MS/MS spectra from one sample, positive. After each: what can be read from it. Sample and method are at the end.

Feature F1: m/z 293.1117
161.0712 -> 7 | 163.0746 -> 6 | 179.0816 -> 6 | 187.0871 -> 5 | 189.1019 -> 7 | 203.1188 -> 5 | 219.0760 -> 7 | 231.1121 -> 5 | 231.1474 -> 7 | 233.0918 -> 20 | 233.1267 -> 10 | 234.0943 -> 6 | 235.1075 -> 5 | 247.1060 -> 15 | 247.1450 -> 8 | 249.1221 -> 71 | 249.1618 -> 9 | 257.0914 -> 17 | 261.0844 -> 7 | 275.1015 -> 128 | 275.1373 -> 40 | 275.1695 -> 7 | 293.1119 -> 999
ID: No annotation. RT 2.0 min.

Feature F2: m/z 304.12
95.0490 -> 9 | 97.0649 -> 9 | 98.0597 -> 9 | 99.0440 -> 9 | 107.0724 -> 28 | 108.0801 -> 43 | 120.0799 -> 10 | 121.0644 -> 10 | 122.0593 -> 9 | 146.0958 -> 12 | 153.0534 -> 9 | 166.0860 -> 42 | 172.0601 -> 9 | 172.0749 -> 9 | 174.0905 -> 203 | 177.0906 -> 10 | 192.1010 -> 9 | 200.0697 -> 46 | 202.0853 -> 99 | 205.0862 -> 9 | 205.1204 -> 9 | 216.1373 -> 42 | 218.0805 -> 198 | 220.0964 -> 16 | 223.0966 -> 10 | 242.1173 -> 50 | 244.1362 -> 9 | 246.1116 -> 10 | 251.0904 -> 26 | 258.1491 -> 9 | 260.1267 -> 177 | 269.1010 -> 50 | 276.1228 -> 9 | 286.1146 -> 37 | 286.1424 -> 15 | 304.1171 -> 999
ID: By mass alone: 166.0860 C9H12NO2+, 146.0958 C10H12N+, 120.0799 C8H10N+, 108.0801 C7H10N+. RT 2.1 min.

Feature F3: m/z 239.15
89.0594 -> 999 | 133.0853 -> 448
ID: By mass alone: 133.0853 C6H13O3+, 89.0594 C4H9O2+. RT 2.1 min.

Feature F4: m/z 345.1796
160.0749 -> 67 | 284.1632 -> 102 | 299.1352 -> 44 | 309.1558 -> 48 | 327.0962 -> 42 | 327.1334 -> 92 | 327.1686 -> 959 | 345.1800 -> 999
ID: No confident match or formula. RT 2.1 min.

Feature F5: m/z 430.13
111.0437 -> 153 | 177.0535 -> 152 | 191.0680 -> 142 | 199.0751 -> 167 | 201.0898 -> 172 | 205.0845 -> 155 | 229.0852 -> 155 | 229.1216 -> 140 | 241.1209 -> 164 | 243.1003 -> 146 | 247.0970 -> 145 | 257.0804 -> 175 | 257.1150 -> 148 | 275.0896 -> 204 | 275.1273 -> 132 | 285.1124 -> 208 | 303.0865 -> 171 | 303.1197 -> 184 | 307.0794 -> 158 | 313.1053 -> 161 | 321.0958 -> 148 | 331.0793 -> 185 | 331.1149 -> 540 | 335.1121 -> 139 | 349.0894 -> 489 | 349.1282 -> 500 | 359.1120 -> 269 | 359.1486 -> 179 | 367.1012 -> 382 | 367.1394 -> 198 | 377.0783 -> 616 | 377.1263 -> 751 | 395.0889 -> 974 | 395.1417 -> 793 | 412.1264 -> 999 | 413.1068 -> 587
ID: By mass alone: 111.0437 C6H7O2+. RT 2.1 min.

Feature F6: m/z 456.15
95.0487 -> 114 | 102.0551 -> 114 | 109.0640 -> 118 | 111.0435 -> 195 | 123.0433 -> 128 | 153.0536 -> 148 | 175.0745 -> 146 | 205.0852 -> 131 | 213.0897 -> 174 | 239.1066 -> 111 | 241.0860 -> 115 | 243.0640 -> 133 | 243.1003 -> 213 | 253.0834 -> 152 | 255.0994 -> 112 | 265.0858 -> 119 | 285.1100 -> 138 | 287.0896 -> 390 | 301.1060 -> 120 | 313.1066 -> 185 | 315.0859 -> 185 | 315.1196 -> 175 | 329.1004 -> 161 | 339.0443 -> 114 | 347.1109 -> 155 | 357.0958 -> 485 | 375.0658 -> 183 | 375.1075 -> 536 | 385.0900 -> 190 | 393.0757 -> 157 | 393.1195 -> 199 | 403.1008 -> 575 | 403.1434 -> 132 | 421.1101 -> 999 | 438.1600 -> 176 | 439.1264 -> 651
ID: By mass alone: 153.0536 C8H9O3+, 123.0433 C7H7O2+, 111.0435 C6H7O2+, 109.0640 C7H9O+, 95.0487 C6H7O+. RT 2.1 min.

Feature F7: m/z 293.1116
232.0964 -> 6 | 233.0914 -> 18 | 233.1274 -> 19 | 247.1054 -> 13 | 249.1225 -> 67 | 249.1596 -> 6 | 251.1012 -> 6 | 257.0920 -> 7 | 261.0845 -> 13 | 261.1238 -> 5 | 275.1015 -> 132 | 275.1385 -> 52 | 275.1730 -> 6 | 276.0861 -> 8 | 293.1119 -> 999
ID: Unknown. RT 2.1 min.

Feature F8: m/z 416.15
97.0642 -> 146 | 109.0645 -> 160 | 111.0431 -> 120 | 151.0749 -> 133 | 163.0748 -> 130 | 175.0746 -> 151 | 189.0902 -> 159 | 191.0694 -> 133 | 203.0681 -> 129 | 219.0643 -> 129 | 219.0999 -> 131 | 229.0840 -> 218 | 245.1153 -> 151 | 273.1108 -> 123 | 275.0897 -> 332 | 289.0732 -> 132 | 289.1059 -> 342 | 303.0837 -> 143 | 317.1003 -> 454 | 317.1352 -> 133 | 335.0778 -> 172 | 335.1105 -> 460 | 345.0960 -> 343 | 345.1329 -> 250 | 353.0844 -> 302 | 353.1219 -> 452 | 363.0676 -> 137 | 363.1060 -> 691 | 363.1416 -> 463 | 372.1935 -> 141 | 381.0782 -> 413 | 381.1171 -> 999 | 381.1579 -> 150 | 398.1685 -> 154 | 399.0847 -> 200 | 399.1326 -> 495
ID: By mass alone: 151.0749 C9H11O2+, 111.0431 C6H7O2+, 109.0645 C7H9O+, 97.0642 C6H9O+. RT 2.3 min.

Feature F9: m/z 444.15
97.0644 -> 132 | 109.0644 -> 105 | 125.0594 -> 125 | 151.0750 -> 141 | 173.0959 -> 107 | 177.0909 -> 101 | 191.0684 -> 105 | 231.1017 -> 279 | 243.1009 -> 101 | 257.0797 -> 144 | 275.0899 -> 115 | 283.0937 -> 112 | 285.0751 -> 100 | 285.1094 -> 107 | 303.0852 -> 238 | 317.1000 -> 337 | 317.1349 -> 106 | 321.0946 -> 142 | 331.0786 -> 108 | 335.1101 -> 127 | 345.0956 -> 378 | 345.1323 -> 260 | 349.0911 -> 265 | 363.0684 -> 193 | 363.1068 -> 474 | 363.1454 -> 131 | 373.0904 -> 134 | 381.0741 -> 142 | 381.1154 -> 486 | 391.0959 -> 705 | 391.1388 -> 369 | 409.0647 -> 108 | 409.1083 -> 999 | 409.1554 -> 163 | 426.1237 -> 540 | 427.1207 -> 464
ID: By mass alone: 151.0750 C9H11O2+, 125.0594 C7H9O2+, 109.0644 C7H9O+, 97.0644 C6H9O+. RT 2.3 min.

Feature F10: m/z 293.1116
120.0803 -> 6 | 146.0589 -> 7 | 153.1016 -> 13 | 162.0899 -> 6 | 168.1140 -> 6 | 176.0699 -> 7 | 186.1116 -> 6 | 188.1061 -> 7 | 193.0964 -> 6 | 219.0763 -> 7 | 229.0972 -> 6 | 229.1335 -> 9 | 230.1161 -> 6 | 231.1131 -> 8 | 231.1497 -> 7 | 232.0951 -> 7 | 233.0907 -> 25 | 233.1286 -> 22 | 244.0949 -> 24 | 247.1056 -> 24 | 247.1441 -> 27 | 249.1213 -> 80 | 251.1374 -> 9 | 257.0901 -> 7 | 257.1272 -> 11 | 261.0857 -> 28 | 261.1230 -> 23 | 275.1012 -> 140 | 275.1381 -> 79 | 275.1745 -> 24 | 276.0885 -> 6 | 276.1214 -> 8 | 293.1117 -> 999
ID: By mass alone: 153.1016 C8H13N2O+. RT 2.4 min.

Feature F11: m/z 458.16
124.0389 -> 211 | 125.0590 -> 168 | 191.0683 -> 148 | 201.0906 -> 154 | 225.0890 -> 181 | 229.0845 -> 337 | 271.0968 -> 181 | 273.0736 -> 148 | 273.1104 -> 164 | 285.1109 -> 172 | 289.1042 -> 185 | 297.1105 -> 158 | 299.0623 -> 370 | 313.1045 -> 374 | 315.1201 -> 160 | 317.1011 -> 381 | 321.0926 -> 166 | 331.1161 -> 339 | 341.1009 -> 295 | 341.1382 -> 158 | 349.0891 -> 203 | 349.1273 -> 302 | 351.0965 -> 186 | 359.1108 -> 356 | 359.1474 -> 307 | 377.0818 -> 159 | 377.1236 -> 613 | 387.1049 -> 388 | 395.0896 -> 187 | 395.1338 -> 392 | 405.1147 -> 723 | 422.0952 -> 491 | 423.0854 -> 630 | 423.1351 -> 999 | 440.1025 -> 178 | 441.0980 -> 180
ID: By mass alone: 125.0590 C7H9O2+, 124.0389 C6H6NO2+. RT 2.4 min.

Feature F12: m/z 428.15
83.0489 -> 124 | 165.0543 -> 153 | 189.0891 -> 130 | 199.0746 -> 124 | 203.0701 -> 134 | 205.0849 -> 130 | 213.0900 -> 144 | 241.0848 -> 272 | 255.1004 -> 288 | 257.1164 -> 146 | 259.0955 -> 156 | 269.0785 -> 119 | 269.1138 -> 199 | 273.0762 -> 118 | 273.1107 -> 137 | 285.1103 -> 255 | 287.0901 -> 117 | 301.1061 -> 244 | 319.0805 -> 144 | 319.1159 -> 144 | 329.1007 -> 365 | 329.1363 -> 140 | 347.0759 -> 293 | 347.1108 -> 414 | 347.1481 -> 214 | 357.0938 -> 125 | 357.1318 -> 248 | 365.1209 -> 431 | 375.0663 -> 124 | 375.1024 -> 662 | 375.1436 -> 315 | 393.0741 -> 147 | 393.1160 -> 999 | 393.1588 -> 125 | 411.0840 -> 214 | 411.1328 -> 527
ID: By mass alone: 83.0489 C5H7O+. RT 2.4 min.

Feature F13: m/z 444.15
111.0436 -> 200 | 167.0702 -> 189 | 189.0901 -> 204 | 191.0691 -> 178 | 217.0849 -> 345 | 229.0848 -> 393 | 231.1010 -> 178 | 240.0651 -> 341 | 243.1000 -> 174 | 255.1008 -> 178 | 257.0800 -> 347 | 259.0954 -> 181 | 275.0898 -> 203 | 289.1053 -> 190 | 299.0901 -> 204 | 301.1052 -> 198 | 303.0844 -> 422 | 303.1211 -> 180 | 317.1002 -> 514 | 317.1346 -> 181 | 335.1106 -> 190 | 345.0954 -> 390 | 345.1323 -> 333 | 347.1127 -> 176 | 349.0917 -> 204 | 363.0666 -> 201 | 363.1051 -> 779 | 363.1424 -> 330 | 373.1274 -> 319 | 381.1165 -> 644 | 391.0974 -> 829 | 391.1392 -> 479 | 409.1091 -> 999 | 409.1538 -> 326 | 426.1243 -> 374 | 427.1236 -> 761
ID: By mass alone: 111.0436 C6H7O2+. RT 2.4 min.

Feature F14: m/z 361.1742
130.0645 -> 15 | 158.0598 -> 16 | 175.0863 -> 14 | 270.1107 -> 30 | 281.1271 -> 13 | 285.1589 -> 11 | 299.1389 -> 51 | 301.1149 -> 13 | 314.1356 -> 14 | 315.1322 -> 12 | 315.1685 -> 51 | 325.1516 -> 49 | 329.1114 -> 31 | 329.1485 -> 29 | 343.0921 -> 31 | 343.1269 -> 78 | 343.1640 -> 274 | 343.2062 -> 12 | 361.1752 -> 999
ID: By mass alone: 130.0645 C9H8N+. RT 2.4 min.

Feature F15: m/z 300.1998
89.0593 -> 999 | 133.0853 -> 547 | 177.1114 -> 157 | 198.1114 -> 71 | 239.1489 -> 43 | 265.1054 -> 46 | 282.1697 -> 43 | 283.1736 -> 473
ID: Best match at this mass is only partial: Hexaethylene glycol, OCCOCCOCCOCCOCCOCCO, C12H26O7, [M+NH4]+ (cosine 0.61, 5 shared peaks). By mass alone: 89.0593 C4H9O2+. RT 2.4 min.

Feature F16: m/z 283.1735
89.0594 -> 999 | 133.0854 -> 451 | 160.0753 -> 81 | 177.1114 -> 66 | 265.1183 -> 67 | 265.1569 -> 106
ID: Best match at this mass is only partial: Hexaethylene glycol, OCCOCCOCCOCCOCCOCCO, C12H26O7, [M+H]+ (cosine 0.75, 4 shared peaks). By mass alone: 133.0854 C6H13O3+, 89.0594 C4H9O2+. RT 2.4 min.

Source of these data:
Source given for the study: environmental samples
Instrument: Q Exactive
This injection: extract: solid phase extraction (PPL), methanol; material: soil dissolved organic matter; method: C18 reverse phase, positive mode, Q Exactive; setting: Amazon rain-forest soil
Project: Soil DOM
MassIVE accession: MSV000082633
